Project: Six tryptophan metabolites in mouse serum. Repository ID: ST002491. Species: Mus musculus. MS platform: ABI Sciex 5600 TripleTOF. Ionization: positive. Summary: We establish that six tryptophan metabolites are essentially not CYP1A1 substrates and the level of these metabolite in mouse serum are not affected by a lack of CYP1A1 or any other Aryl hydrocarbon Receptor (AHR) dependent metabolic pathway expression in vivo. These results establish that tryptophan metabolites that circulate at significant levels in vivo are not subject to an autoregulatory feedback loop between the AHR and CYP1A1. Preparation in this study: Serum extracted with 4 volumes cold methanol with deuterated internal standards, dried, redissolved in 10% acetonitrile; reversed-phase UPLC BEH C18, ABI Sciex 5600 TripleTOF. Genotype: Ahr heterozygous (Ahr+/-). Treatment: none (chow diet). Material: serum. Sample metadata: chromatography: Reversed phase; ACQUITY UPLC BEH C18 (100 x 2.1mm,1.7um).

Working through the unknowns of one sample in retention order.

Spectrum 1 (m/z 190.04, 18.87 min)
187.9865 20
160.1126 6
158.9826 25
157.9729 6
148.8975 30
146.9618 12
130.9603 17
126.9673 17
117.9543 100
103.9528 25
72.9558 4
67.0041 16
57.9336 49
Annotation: Likely inorganic or metal-containing ion. This scan alone may not settle the call. Estimated probability 0.78.

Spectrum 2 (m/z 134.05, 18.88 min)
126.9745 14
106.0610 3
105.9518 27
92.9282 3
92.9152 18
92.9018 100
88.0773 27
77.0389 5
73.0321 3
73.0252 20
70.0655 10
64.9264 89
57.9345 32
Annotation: Likely inorganic or metal-containing ion. Estimated probability 0.80.

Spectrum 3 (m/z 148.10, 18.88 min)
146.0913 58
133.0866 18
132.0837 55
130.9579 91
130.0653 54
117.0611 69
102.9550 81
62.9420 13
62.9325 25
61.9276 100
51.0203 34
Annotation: Likely inorganic or metal-containing ion. This scan alone may not settle the call. Estimated probability 0.78.

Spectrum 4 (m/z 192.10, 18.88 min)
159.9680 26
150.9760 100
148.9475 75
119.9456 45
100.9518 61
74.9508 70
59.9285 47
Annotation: Likely inorganic or metal-containing ion. This scan alone may not settle the call. Estimated probability 0.78.

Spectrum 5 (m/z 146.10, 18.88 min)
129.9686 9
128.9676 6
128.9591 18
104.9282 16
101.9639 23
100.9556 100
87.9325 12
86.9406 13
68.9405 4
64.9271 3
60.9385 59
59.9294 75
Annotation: Likely inorganic or metal-containing ion. Estimated probability 0.80.

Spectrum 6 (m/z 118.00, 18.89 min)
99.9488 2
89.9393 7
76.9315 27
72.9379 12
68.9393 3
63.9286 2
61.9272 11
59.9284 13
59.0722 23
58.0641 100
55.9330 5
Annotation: Likely inorganic or metal-containing ion. This scan alone may not settle the call. Estimated probability 0.78.

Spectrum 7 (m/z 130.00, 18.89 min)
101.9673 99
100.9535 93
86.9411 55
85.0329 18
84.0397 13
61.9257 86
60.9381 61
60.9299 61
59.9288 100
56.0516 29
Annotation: Likely inorganic or metal-containing ion. Estimated probability 0.80.

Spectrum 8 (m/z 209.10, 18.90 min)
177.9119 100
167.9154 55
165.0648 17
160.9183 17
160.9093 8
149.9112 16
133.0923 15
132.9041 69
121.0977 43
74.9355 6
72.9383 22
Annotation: Likely inorganic or metal-containing ion. Estimated probability 0.80. The spectrum may be mixed.

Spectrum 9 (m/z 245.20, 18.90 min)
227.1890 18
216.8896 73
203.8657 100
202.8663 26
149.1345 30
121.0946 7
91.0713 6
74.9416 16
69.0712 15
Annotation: Likely inorganic or metal-containing ion. Estimated probability 0.80.

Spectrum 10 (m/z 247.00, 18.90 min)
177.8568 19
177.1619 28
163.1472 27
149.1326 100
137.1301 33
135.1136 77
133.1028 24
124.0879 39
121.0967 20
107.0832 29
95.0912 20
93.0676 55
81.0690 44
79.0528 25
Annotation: Likely inorganic or metal-containing ion. This scan alone may not settle the call. Estimated probability 0.78.

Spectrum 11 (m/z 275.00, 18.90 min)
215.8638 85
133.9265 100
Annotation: Likely inorganic or metal-containing ion. This scan alone may not settle the call. Estimated probability 0.78.

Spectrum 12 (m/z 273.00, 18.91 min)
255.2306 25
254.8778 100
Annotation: Likely inorganic or metal-containing ion. This scan alone may not settle the call. Estimated probability 0.78.

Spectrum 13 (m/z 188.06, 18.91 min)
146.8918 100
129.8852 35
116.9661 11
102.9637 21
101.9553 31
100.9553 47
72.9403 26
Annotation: Likely inorganic or metal-containing ion. This scan alone may not settle the call. Estimated probability 0.78.

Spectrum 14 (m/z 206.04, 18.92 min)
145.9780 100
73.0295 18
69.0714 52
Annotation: Likely inorganic or metal-containing ion. This scan alone may not settle the call. Estimated probability 0.78.

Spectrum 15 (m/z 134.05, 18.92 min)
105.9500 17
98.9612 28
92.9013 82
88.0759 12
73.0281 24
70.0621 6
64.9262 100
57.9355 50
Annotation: Likely inorganic or metal-containing ion. Estimated probability 0.80.

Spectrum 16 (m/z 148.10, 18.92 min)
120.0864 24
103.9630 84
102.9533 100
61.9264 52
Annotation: Likely inorganic or metal-containing ion. This scan alone may not settle the call. Estimated probability 0.78.

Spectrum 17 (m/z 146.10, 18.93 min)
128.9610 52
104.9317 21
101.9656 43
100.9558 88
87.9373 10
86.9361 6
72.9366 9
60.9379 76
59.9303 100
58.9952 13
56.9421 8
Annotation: Likely inorganic or metal-containing ion. Estimated probability 0.80.

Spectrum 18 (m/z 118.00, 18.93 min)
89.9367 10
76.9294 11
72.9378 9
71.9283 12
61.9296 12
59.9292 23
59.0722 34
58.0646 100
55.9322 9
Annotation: Likely inorganic or metal-containing ion. This scan alone may not settle the call. Estimated probability 0.78.

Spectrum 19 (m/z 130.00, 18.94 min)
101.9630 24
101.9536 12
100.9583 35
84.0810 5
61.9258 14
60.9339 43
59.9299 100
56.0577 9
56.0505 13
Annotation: Likely inorganic or metal-containing ion. Estimated probability 0.80.

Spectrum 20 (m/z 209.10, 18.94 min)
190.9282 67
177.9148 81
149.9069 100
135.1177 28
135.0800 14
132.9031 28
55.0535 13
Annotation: Likely inorganic or metal-containing ion. This scan alone may not settle the call. Estimated probability 0.78. The spectrum may be mixed.

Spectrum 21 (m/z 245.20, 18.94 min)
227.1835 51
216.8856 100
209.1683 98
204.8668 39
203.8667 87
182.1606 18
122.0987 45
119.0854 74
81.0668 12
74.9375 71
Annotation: Likely inorganic or metal-containing ion. This scan alone may not settle the call. Estimated probability 0.78.

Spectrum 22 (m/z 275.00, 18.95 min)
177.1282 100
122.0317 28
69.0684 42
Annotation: Likely inorganic or metal-containing ion. This scan alone may not settle the call. Estimated probability 0.78.

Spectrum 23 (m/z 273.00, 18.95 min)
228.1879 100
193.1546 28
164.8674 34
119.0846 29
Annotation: Likely inorganic or metal-containing ion. This scan alone may not settle the call. Estimated probability 0.78.

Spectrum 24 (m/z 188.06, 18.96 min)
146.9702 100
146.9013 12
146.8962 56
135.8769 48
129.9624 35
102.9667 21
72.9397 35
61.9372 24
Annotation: Likely inorganic or metal-containing ion. This scan alone may not settle the call. Estimated probability 0.78.

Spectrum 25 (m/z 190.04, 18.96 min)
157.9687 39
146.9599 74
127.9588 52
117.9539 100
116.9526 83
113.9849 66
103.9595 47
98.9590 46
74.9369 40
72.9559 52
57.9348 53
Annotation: Likely inorganic or metal-containing ion. This scan alone may not settle the call. Estimated probability 0.78.

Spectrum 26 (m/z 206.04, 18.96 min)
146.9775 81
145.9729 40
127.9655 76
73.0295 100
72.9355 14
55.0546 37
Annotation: Likely inorganic or metal-containing ion. Estimated probability 0.80.

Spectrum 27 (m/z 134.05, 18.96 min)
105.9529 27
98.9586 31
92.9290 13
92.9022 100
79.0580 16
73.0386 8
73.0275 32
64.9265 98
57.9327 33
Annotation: Likely inorganic or metal-containing ion. Estimated probability 0.80.

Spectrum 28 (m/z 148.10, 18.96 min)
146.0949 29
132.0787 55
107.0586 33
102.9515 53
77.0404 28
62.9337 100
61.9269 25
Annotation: Likely inorganic or metal-containing ion. This scan alone may not settle the call. Estimated probability 0.78.

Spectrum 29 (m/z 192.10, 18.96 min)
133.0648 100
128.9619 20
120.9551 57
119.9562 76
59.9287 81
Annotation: Likely inorganic or metal-containing ion. This scan alone may not settle the call. Estimated probability 0.78.
